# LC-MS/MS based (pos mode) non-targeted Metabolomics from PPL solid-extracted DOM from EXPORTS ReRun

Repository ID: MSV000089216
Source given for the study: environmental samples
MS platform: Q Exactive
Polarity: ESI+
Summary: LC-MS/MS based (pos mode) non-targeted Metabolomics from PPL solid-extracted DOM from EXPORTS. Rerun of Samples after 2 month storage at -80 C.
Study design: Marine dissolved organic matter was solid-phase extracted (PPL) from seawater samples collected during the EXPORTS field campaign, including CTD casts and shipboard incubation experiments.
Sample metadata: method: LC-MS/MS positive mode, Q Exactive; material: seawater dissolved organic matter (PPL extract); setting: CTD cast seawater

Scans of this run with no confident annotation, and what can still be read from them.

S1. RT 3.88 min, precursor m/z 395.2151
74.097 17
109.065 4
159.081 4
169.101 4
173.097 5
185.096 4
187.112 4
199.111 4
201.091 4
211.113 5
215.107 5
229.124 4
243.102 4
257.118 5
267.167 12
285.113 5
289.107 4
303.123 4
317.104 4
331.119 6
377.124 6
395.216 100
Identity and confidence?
Tentatively O=C(O)CCCCC(=O)NCCCCCCNC(=O)CCCCC(=O)O or a related isomer (C18H32N2O6, [M+Na]+). Likely class: Carboxylic acids and derivatives. Another ion of the same compound would help confirm this. (p = 0.51).
Assigned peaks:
  74.097 = C4H12N+
  109.065 = C7H9O+
  159.081 = C11H11O+
  169.101 = C13H13+
  173.097 = C12H13O+
  185.096 = C13H13O+
  187.112 = C13H15O+
  201.091 = C13H13O2+ (C5H19N2NaO4 lost)
  211.113 = C15H15O+ (C3H17N2NaO5 lost)
  215.107 = C14H15O2+ (C4H17N2NaO4 lost)
  243.102 = C15H15O3+ (C3H17N2NaO3 lost)
  257.118 = C16H17O3+ (C2H15N2NaO3 lost)
  395.216 = C18H32N2NaO6+ (precursor)

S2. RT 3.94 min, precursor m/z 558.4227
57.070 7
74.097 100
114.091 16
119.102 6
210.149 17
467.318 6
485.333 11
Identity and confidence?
Small ions: 114.091 C6H12NO+, 74.097 C4H12N+, 57.070 C4H9+. No confident formula. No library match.

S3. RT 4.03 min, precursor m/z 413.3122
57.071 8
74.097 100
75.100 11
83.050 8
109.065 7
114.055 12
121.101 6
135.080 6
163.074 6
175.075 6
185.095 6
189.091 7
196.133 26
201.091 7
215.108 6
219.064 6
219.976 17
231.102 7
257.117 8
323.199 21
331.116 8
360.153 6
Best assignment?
Ion formula probably C21H41N4O4+. Another ion of the same compound would help confirm this. (p = 0.83).
Assigned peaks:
  57.071 = C4H9+
  74.097 = C4H12N+
  83.050 = C5H7O+
  109.065 = C7H9O+
  114.055 = C5H8NO2+
  121.101 = C9H13+
  135.080 = C9H11O+
  175.075 = C11H11O2+
  189.091 = C12H13O2+
  196.133 = C9H16N4O+•
  201.091 = C13H13O2+
  215.108 = C14H15O2+ (C7H26N4O2 lost)

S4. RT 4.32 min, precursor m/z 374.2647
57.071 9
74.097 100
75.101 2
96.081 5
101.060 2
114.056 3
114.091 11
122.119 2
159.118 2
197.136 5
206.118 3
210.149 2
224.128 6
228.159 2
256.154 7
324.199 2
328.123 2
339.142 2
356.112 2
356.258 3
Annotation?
Small ions: 114.091 C6H12NO+, 74.097 C4H12N+. Tentative formulas, best first: C18H36N3O5+, score 0.44. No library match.

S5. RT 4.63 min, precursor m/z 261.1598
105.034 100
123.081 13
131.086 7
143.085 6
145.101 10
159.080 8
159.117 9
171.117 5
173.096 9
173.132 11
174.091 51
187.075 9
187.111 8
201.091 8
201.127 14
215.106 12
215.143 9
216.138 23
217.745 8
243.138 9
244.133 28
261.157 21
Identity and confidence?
Likely formula C15H20N2O2 ([M+H]+, ion C15H21N2O2+). (p = 0.79).
Assigned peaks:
  105.034 = C7H5O+ (C8H16N2O lost)
  123.081 = C8H11O+ (C7H10N2O lost)
  131.086 = C10H11+ (C5H10N2O2 lost)
  143.085 = C11H11+ (C4H10N2O2 lost)
  145.101 = C11H13+ (C4H8N2O2 lost)
  159.080 = C11H11O+ (C4H10N2O lost)
  159.117 = C12H15+ (C3H6N2O2 lost)
  171.117 = C13H15+ (C2H6N2O2 lost)
  173.096 = C12H13O+ (C3H8N2O lost)
  173.132 = C13H17+ (C2H4N2O2 lost)
  174.091 = C11H12NO+ (C4H9NO lost)
  187.075 = C12H11O2+ (C3H10N2 lost)
  187.111 = C13H15O+ (C2H6N2O lost)
  201.091 = C13H13O2+ (C2H8N2 lost)
  215.106 = C14H15O2+ (CH6N2 lost)

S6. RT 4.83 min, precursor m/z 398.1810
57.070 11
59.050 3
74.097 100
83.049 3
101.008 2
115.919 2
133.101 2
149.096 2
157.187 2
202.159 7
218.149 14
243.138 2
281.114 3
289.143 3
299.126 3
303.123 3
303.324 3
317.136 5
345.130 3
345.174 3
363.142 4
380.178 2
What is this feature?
Ion formula probably C19H28NO8+. (p = 0.68).
Assigned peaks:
  57.070 = C4H9+
  74.097 = C4H12N+
  202.159 = C14H20N+ (C5H8O8 lost)

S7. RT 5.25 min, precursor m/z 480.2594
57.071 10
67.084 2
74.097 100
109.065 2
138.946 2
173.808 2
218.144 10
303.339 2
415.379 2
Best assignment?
Ion formula probably C25H38NO8+. (p = 0.83).
Assigned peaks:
  57.071 = C4H9+
  74.097 = C4H12N+

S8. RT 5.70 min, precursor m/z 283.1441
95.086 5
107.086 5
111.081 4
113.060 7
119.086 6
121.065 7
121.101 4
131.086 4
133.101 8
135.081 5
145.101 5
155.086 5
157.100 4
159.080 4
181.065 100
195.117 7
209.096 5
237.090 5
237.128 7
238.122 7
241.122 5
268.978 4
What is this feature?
Likely formula C17H18N2O2 ([M+H]+, ion C17H19N2O2+). (p = 0.83).
Assigned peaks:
  95.086 = C7H11+ (C10H8N2O2 lost)
  107.086 = C8H11+ (C9H8N2O2 lost)
  111.081 = C7H11O+ (C10H8N2O lost)
  113.060 = C6H9O2+ (C11H10N2 lost)
  119.086 = C9H11+ (C8H8N2O2 lost)
  121.065 = C8H9O+ (C9H10N2O lost)
  121.101 = C9H13+ (C8H6N2O2 lost)
  131.086 = C10H11+ (C7H8N2O2 lost)
  133.101 = C10H13+ (C7H6N2O2 lost)
  135.081 = C9H11O+ (C8H8N2O lost)
  145.101 = C11H13+ (C6H6N2O2 lost)
  155.086 = C12H11+ (C5H8N2O2 lost)
  181.065 = C13H9O+ (C4H10N2O lost)
  195.117 = C15H15+ (C2H4N2O2 lost)
  209.096 = C15H13O+ (C2H6N2O lost)

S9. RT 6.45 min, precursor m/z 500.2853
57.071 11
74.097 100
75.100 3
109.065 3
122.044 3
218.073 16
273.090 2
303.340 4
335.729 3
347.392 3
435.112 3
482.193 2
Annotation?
Small ions: 74.097 C4H12N+. No confident formula. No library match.

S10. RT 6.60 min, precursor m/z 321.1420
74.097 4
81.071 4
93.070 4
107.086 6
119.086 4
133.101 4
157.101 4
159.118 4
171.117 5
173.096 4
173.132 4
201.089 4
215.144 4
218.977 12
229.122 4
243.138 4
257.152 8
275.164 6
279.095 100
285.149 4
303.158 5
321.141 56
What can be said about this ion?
Mass differences fit C3H6 to 279.095. Tentative formulas, best first: C20H21N2S+, score 0.64. Top candidate: [M+H]+ of C20H20N2S. Assuming C20H21N2S+: main product ions: 279.095 C17H15N2S+, 171.117 C13H15+, 159.118 C12H15+, 157.101 C12H13+, 119.086 C9H11+, 107.086 C8H11+, 74.097 C4H12N+. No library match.

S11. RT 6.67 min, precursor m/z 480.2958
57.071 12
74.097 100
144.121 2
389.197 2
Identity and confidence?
Ion formula probably C26H42NO7+. (p = 0.51).
Assigned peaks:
  57.071 = C4H9+
  74.097 = C4H12N+

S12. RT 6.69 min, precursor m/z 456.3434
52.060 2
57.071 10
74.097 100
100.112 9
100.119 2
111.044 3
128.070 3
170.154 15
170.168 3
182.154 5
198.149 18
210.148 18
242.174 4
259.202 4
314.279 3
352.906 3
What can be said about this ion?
Likely formula C24H45N3O5 ([M+H]+, ion C24H46N3O5+). (p = 0.87).
Assigned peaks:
  57.071 = C4H9+
  74.097 = C4H12N+
  100.112 = C6H14N+
  170.154 = C10H20NO+
  182.154 = C11H20NO+
  198.149 = C11H20NO2+
  259.202 = C13H27N2O3+ (C11H19NO2 lost)

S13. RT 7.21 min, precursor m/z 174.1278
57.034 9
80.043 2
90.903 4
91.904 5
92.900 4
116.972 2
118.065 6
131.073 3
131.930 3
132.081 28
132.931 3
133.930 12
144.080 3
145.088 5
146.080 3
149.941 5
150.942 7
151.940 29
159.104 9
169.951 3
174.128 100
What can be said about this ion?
Ion formula C12H16N+; adduct and structure open.

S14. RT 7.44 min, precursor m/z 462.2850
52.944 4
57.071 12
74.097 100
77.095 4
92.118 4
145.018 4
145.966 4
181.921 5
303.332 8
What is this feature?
Ion formula probably C26H40NO6+. A better scan would help confirm this. (p = 0.70).
Assigned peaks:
  57.071 = C4H9+
  74.097 = C4H12N+

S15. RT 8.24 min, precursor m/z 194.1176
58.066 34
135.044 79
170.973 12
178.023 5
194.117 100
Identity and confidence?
Tentatively (4-carboxyphenyl)methyl-trimethylazanium, C[N+](C)(C)Cc1ccc(C(=O)O)cc1 or a related isomer (C11H16NO2, [M]+). (p = 0.52).
Candidates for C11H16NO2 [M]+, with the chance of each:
  0.34 (4-carboxyphenyl)methyl-trimethylazanium, C[N+](C)(C)Cc1ccc(C(=O)O)cc1
  0.06 (3-carboxyphenyl)methyl-trimethylazanium, C[N+](C)(C)Cc1cccc(C(=O)O)c1
  0.60 none of these
Assigned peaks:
  58.066 = C3H8N+ (C8H8O2 lost)
  135.044 = C8H7O2+ (C3H9N lost)
  194.117 = C11H16NO2+ (precursor)

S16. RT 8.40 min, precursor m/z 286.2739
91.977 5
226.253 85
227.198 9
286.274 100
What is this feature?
Likely formula C17H35NO2 ([M+H]+, ion C17H36NO2+). Likely class: Carboxylic acids and derivatives. (p = 0.88).
Candidates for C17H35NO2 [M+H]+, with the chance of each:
  0.25 3-(tetradecylamino)propanoic acid, CCCCCCCCCCCCCCNCCC(=O)O
  0.75 none of these
Assigned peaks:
  226.253 = C15H32N+ (C2H4O2 lost)
  286.274 = C17H36NO2+ (precursor)

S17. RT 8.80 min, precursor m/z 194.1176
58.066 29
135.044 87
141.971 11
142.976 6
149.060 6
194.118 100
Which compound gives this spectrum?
Tentatively (4-carboxyphenyl)methyl-trimethylazanium, C[N+](C)(C)Cc1ccc(C(=O)O)cc1 or a related isomer (C11H16NO2, [M]+). (p = 0.52).
Candidates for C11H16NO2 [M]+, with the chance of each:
  0.34 (4-carboxyphenyl)methyl-trimethylazanium, C[N+](C)(C)Cc1ccc(C(=O)O)cc1
  0.06 (3-carboxyphenyl)methyl-trimethylazanium, C[N+](C)(C)Cc1cccc(C(=O)O)c1
  0.60 none of these
Assigned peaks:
  58.066 = C3H8N+ (C8H8O2 lost)
  135.044 = C8H7O2+ (C3H9N lost)
  149.060 = C9H9O2+ (C2H7N lost)
  194.118 = C11H16NO2+ (precursor)

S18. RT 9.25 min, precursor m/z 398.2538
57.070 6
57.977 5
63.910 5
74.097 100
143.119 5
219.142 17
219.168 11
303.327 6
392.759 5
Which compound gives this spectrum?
Small ions: 143.119 C7H15N2O+, 74.097 C4H12N+, 57.070 C4H9+. Tentative formulas, best first: C21H36NO6+, score 0.47. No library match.

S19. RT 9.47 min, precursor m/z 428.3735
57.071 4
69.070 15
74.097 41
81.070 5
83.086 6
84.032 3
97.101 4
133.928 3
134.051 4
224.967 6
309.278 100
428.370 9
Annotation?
Ion formula C25H50NO4+; adduct and structure open.

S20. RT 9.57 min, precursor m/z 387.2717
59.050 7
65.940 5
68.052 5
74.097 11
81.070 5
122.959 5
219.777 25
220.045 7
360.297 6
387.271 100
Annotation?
Small ions: 81.070 C6H9+, 74.097 C4H12N+, 59.050 C3H7O+. No confident formula. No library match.

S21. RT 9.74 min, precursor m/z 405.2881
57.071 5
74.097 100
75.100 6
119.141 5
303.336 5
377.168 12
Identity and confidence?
Ion formula probably C22H42KN2O2+. Another ion of the same compound would help confirm this. (p = 0.63).
Assigned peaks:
  57.071 = C4H9+
  74.097 = C4H12N+

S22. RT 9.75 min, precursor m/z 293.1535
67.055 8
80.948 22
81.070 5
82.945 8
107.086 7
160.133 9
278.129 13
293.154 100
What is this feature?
Ion formula probably C20H21O2+. A better scan would help confirm this.
